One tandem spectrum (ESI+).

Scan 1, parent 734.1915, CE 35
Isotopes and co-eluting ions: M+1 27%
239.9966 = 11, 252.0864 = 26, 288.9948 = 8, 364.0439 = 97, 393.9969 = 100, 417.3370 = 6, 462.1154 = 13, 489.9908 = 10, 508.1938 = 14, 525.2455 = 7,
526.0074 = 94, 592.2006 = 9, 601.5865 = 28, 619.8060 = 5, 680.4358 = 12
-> Unassigned. Retention 1363 s.

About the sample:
Listed for the study as a whole: Petroselinum crispum, blank sample
MS platform: LTQ-FT (Thermo Fisher Scientific)
Sample: cultivar: Paramount; organism: Petroselinum crispum; treatment: cultivation shelf grown
Project: LC-MS analysis of parsley
